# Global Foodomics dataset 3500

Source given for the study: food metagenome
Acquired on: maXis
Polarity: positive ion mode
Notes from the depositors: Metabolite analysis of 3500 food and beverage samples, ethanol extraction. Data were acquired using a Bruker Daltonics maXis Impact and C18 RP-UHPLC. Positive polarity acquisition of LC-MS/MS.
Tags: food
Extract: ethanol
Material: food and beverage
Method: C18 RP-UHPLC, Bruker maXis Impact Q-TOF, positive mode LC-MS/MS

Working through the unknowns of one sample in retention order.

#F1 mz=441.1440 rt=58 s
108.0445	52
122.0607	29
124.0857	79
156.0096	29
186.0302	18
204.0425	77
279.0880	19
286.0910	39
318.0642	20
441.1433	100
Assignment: [M+H]+ of C18H24N4O7S, probably Cc1cc(C)nc(NS(=O)(=O)c2ccc(NC3OC(CO)C(O)C(O)C3O)cc2)n1. Likely class: Benzene and substituted derivatives. Estimated probability 0.74.
Structure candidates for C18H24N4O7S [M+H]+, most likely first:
- 74% Cc1cc(C)nc(NS(=O)(=O)c2ccc(NC3OC(CO)C(O)C(O)C3O)cc2)n1
- 26% something else
Assigned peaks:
- m/z 108.0445 C6H6NO+
- m/z 124.0857 C6H10N3+ (piece *Nc1nc(C)cc(C)n1)
- m/z 156.0096 C6H6NO2S+
- m/z 186.0302 C6H8N3O2S+ (piece *S(=O)(=O)Nc1nc(C)cc(C)n1)
- m/z 441.1433 C18H25N4O7S+ (precursor)

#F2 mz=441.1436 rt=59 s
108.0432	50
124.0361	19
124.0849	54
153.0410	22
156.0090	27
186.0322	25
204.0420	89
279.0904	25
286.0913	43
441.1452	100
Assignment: Neutral losses: C6H10O5 to 279.0904.

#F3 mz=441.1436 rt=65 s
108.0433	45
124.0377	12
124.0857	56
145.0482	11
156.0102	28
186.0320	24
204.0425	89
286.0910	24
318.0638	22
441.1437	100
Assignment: [M+H]+ of C18H24N4O7S, probably Cc1cc(C)nc(NS(=O)(=O)c2ccc(NC3OC(CO)C(O)C(O)C3O)cc2)n1. Likely class: Benzene and substituted derivatives. Estimated probability 0.75.
Structure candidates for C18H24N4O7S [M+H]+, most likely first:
- 75% Cc1cc(C)nc(NS(=O)(=O)c2ccc(NC3OC(CO)C(O)C(O)C3O)cc2)n1
- 25% something else
Assigned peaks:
- m/z 108.0433 C6H6NO+
- m/z 124.0377 C6H6NO2+
- m/z 124.0857 C6H10N3+ (piece *Nc1nc(C)cc(C)n1)
- m/z 156.0102 C6H6NO2S+
- m/z 441.1437 C18H25N4O7S+ (precursor)

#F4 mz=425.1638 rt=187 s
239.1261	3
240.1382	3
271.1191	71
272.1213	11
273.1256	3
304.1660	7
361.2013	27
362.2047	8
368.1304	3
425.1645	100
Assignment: Candidate ion formulas, none certain: C22H30KN2O2S+, score 0.71; C22H25N4O3S+, score 0.19; C21H31O5P2+, score 0.09. Top candidate: [M+K]+ of C22H30N2O2S. Under C22H30KN2O2S+: peaks explained: 361.2013 C22H30KN2+, 271.1191 C14H20KN2O+.

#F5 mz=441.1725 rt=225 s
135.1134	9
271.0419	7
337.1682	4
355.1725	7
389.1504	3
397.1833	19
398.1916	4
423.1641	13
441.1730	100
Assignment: C19H30NaO10+; most likely C19H30O10 as [M+Na]+. No structure assigned. A better scan would help confirm this. Estimated probability 0.93.
Structure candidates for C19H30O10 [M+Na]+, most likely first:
- 15% CC(C)C1=CC(OC2OC(COC(=O)CC(=O)O)C(O)C(O)C2O)C(C)(O)CC1
- 4% C=CC(C)(O)CCC=C(C)COC1OC(COC(=O)CC(=O)O)C(O)C(O)C1O (in silico)
- 81% something else
Assigned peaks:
- m/z 397.1833 C18H30NaO8+ (loss of CO2)
- m/z 441.1730 C19H30NaO10+ (precursor)

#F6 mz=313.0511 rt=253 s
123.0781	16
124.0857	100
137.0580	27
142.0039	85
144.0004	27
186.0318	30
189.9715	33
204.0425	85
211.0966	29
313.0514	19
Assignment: [M+H]+ of C12H13ClN4O2S; best candidate, uncertain: Cc1cc(C)nc(NS(=O)(=O)c2ccc(N)c(Cl)c2)n1. Likely class: Benzene and substituted derivatives. Estimated probability 0.65.
Structure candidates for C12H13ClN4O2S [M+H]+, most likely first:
- 65% Cc1cc(C)nc(NS(=O)(=O)c2ccc(N)c(Cl)c2)n1
- 5% Cc1cc(C)nc(NS(=O)(=O)c2ccc(N)cc2Cl)n1
- 30% something else
Assigned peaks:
- m/z 124.0857 C6H10N3+ (loss of C6H4ClNO2S)
- m/z 142.0039 C6H5ClNO+ (loss of C6H9N3OS)
- m/z 189.9715 C6H5ClNO2S+ (loss of C6H9N3)
- m/z 211.0966 C12H11N4+ (loss of H3ClO2S)
- m/z 313.0514 C12H14ClN4O2S+ (precursor)

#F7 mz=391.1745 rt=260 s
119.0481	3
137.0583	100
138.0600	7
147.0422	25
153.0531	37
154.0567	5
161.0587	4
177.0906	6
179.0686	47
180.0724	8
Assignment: [M+H]+ of C21H26O7; best candidate, uncertain: COc1cc(CCC(=O)CC(O)CCc2cc(O)c(O)c(OC)c2)ccc1O. Likely class: Diarylheptanoids. Estimated probability 0.62.
Structure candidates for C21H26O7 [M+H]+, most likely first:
- 62% COc1cc(CCC(=O)CC(O)CCc2cc(O)c(O)c(OC)c2)ccc1O
- 4% COc1cc(CCC(=O)CC(O)CCc2ccc(O)c(OCO)c2)ccc1O
- 34% something else
Assigned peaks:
- m/z 137.0583 C8H9O2+
- m/z 147.0422 C9H7O2+
- m/z 153.0531 C8H9O3+
- m/z 177.0906 C11H13O2+
- m/z 179.0686 C10H11O3+

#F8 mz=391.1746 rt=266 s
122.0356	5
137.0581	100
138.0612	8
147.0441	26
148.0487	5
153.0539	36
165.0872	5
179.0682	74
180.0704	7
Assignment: [M+H]+ of C21H26O7; best candidate, uncertain: COc1cc(CCC(=O)CC(O)CCc2cc(O)c(O)c(OC)c2)ccc1O. Likely class: Diarylheptanoids. Estimated probability 0.62.
Structure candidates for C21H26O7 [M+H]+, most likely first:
- 62% COc1cc(CCC(=O)CC(O)CCc2cc(O)c(O)c(OC)c2)ccc1O
- 4% COc1cc(CCC(=O)CC(O)CCc2ccc(O)c(OCO)c2)ccc1O
- 34% something else
Assigned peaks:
- m/z 137.0581 C8H9O2+
- m/z 147.0441 C9H7O2+
- m/z 153.0539 C8H9O3+
- m/z 179.0682 C10H11O3+

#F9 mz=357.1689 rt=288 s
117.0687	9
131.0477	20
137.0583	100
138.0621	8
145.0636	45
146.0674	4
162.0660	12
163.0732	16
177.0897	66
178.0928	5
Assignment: [M+H-H2O]+ of C21H26O6, probably Hexahydrocurcumin, COc1cc(CCC(=O)CC(O)CCc2ccc(O)c(OC)c2)ccc1O. Likely class: Diarylheptanoids. Estimated probability 0.72.
Structure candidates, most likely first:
- 72% Hexahydrocurcumin, COc1cc(CCC(=O)CC(O)CCc2ccc(O)c(OC)c2)ccc1O as [M+H-H2O]+
- 4% Gingerenone A, COc1cc(CCC=CC(=O)CCc2ccc(O)c(OC)c2)ccc1O as [M+H]+
- 24% something else
Assigned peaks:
- m/z 117.0687 C9H9+
- m/z 131.0477 C9H7O+
- m/z 137.0583 C8H9O2+ (piece *Cc1ccc(O)c(OC)c1)
- m/z 145.0636 C10H9O+
- m/z 163.0732 C10H11O2+ (loss of C11H14O3)
- m/z 177.0897 C11H13O2+ (loss of C10H12O3)

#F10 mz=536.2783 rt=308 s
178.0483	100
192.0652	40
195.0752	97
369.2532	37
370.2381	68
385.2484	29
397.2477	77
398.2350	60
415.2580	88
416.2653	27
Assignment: Unassigned.

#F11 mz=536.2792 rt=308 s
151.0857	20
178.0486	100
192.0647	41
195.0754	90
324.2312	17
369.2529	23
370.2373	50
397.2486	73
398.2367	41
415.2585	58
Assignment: Unassigned.

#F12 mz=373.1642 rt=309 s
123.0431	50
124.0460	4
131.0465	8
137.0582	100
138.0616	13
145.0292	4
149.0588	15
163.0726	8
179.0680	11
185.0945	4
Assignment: C21H25O6+; most likely C21H24O6 as [M+H]+. No structure assigned. Estimated probability 0.81.
Assigned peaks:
- m/z 123.0431 C7H7O2+
- m/z 131.0465 C9H7O+
- m/z 137.0582 C8H9O2+
- m/z 149.0588 C9H9O2+
- m/z 163.0726 C10H11O2+
- m/z 179.0680 C10H11O3+ (loss of C11H14O3)

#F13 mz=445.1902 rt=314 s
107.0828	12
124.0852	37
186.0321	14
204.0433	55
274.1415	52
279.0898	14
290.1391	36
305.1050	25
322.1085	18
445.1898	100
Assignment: Candidate ion formulas, none certain: C22H29N4O4S+, score 0.17.

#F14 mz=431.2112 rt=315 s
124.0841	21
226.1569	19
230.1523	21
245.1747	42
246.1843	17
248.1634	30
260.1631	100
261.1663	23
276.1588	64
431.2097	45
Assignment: C22H31N4O3S+; most likely C22H30N4O3S as [M+H]+. No structure assigned. A better scan would help confirm this. Estimated probability 0.85.
Assigned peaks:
- m/z 226.1569 C16H20N+
- m/z 230.1523 C15H20NO+
- m/z 245.1747 C14H21N4+ (loss of C8H10O3S)
- m/z 431.2097 C22H31N4O3S+ (precursor)

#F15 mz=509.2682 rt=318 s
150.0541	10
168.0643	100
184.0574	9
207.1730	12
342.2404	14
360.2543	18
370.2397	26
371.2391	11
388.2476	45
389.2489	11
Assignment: Tentative composition C25H42NaO9+. The call may need more than this one scan.

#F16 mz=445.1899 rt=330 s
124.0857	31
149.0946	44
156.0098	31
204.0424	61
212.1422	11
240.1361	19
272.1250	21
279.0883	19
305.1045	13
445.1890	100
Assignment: Candidate ion formulas, none certain: C22H29N4O4S+, score 0.31; C23H30N2O5P+, score 0.16.

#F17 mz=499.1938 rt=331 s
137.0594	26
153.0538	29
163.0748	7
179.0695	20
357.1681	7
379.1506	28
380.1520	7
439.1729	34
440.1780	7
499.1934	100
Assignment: [M+Na]+ of C25H32O9; best candidate, uncertain: COc1cc(CCC(CC(CCc2cc(O)c(O)c(OC)c2)OC(C)=O)OC(C)=O)ccc1O. Likely class: Diarylheptanoids. Estimated probability 0.56.
Structure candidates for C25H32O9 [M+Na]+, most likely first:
- 56% COc1cc(CCC(CC(CCc2cc(O)c(O)c(OC)c2)OC(C)=O)OC(C)=O)ccc1O
- 44% something else
Assigned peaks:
- m/z 137.0594 C8H9O2+
- m/z 153.0538 C8H9O3+
- m/z 163.0748 C10H11O2+
- m/z 179.0695 C10H11O3+
- m/z 357.1681 C21H25O5+ (loss of C4H7NaO4)
- m/z 499.1934 C25H32NaO9+ (precursor)

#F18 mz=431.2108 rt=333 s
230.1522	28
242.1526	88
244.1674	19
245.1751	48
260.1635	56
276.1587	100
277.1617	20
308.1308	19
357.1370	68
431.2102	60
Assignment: C22H31N4O3S+; most likely C22H30N4O3S as [M+H]+. No structure assigned. Estimated probability 0.81.
Assigned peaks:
- m/z 230.1522 C15H20NO+
- m/z 242.1526 C16H20NO+ (loss of C6H11N3O2S)
- m/z 244.1674 C16H22NO+ (loss of C6H9N3O2S)
- m/z 308.1308 C16H22NO3S+ (loss of C6H9N3)
- m/z 357.1370 C18H21N4O2S+ (loss of C4H10O)
- m/z 431.2102 C22H31N4O3S+ (precursor)

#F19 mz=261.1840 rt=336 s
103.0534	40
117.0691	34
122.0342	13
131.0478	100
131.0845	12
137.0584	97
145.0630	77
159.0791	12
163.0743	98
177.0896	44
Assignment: [M+H-H2O]+ of C17H26O3; a weak lead is Paradol, CCCCCCCC(=O)CCc1ccc(O)c(OC)c1 or something close to it. Likely class: Phenols. Estimated probability 0.52.
Structure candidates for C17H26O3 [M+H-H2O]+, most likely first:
- 50% Paradol, CCCCCCCC(=O)CCc1ccc(O)c(OC)c1
- 50% something else
Assigned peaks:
- m/z 103.0534 C8H7+ (loss of C9H18O2)
- m/z 117.0691 C9H9+ (loss of C8H16O2)
- m/z 131.0478 C9H7O+ (loss of C8H18O)
- m/z 131.0845 C10H11+ (loss of C7H14O2)
- m/z 137.0584 C8H9O2+ (loss of C9H16)
- m/z 145.0630 C10H9O+ (loss of C7H16O)
- m/z 159.0791 C11H11O+ (loss of C6H14O)
- m/z 163.0743 C10H11O2+ (loss of C7H14)
- m/z 177.0896 C11H13O2+ (loss of C6H12)

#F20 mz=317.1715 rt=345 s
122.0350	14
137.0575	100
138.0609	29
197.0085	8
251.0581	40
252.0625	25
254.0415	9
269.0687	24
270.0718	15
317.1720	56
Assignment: Ion formula C17H26NaO4+; adduct and structure open. Another ion of the same compound would help confirm this.

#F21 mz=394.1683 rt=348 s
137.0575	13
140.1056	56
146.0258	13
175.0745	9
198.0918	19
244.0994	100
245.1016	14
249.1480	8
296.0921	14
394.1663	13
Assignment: Candidate ion formulas, none certain: C20H28NO5S+, score 0.36.

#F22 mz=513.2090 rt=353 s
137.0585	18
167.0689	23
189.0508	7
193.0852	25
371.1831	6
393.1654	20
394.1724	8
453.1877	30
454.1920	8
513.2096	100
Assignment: [M+Na]+ of C26H34O9; best candidate, uncertain: COc1cc(CCC(CC(CCc2cc(OC)c(O)c(OC)c2)OC(C)=O)OC(C)=O)ccc1O. Likely class: Diarylheptanoids. Estimated probability 0.65.
Structure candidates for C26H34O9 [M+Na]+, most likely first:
- 65% COc1cc(CCC(CC(CCc2cc(OC)c(O)c(OC)c2)OC(C)=O)OC(C)=O)ccc1O
- 35% something else
Assigned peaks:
- m/z 137.0585 C8H9O2+
- m/z 167.0689 C9H11O3+
- m/z 189.0508 C9H10NaO3+
- m/z 193.0852 C11H13O3+
- m/z 513.2096 C26H34NaO9+ (precursor)

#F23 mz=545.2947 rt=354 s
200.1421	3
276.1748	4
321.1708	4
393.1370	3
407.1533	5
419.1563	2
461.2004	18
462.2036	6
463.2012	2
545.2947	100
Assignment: Candidate ion formulas, none certain: C28H49O6S2+, score 0.13.

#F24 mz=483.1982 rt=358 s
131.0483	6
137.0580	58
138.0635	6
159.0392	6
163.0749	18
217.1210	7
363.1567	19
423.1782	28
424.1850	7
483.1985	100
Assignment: [M+Na]+ of C25H32O8; best candidate, uncertain: Diacetoxy-1,7-bis-(4-hydroxy-3-methoxy-phenyl)heptane, COc1cc(CCC(CC(CCc2ccc(O)c(OC)c2)OC(C)=O)OC(C)=O)ccc1O. Likely class: Diarylheptanoids. Estimated probability 0.68.
Structure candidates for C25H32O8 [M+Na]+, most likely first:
- 68% Diacetoxy-1,7-bis-(4-hydroxy-3-methoxy-phenyl)heptane, COc1cc(CCC(CC(CCc2ccc(O)c(OC)c2)OC(C)=O)OC(C)=O)ccc1O
- 32% something else
Assigned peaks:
- m/z 131.0483 C9H7O+
- m/z 137.0580 C8H9O2+
- m/z 159.0392 C8H8NaO2+
- m/z 163.0749 C10H11O2+
- m/z 217.1210 C14H17O2+
- m/z 483.1985 C25H32NaO8+ (precursor)

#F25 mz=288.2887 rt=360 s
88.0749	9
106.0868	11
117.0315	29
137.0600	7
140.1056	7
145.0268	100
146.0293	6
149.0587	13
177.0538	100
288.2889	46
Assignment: Ion formula C17H38NO2+; adduct and structure open. Much of the strong signal is not assigned to this ion.

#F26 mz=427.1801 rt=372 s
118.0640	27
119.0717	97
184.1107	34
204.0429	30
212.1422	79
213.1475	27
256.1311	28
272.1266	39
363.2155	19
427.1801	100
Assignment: Candidate ion formulas, none certain: C22H27N4O3S+, score 0.18.

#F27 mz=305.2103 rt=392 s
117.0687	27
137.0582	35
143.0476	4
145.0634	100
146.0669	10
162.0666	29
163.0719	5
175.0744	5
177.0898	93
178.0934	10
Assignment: [M+H-H2O]+ of C19H30O4, probably 8-Gingerol, CCCCCCCC(O)CC(=O)CCc1ccc(O)c(OC)c1. Likely class: Phenols. Estimated probability 0.73.
Structure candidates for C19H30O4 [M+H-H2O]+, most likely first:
- 73% 8-Gingerol, CCCCCCCC(O)CC(=O)CCc1ccc(O)c(OC)c1
- 27% something else
Assigned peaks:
- m/z 117.0687 C9H9+ (loss of C10H20O3)
- m/z 137.0582 C8H9O2+ (piece *Cc1ccc(O)c(OC)c1)
- m/z 143.0476 C10H7O+ (loss of C9H22O2)
- m/z 145.0634 C10H9O+ (loss of C9H20O2)
- m/z 175.0744 C11H11O2+ (loss of C8H18O)
- m/z 177.0898 C11H13O2+ (loss of C8H16O)

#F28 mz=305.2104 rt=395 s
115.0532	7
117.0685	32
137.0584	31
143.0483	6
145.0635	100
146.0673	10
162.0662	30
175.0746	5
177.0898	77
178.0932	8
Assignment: [M+H-H2O]+ of C19H30O4, probably 8-Gingerol, CCCCCCCC(O)CC(=O)CCc1ccc(O)c(OC)c1. Likely class: Phenols. Estimated probability 0.73.
Structure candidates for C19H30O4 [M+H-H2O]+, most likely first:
- 73% 8-Gingerol, CCCCCCCC(O)CC(=O)CCc1ccc(O)c(OC)c1
- 27% something else
Assigned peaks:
- m/z 115.0532 C9H7+ (loss of C10H22O3)
- m/z 117.0685 C9H9+ (loss of C10H20O3)
- m/z 137.0584 C8H9O2+ (piece *Cc1ccc(O)c(OC)c1)
- m/z 143.0483 C10H7O+ (loss of C9H22O2)
- m/z 145.0635 C10H9O+ (loss of C9H20O2)
- m/z 175.0746 C11H11O2+ (loss of C8H18O)
- m/z 177.0898 C11H13O2+ (loss of C8H16O)

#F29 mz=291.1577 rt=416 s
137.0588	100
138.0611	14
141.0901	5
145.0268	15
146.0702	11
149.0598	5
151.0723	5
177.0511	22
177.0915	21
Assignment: C17H23O4+; most likely C17H22O4 as [M+H]+. No structure assigned. Estimated probability 0.89.
Structure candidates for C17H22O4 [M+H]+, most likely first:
- 26% [6]-Dehydrogingerdione, CCCCCC(=O)CC(=O)C=Cc1ccc(O)c(OC)c1
- 5% COc1cc(C=CC(=O)CC(=O)CC(C)(C)C)ccc1O
- 69% something else
Assigned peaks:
- m/z 137.0588 C8H9O2+ (loss of C9H14O2)
- m/z 141.0901 C8H13O2+ (loss of C9H10O2)
- m/z 145.0268 C9H5O2+ (loss of C8H18O2)
- m/z 149.0598 C9H9O2+ (loss of C8H14O2)

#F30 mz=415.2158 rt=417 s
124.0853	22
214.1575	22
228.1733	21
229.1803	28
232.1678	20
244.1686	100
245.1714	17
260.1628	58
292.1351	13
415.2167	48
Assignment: Tentative composition C22H31N4O2S+. Estimated probability 0.64.
Assigned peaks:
- m/z 124.0853 C6H10N3+
- m/z 214.1575 C15H20N+
- m/z 228.1733 C16H22N+ (loss of C6H9N3O2S)
- m/z 232.1678 C15H22NO+ (loss of C7H9N3OS)
- m/z 260.1628 C16H22NO2+ (loss of C6H9N3S)
- m/z 292.1351 C16H22NO2S+ (loss of C6H9N3)
- m/z 415.2167 C22H31N4O2S+ (precursor)
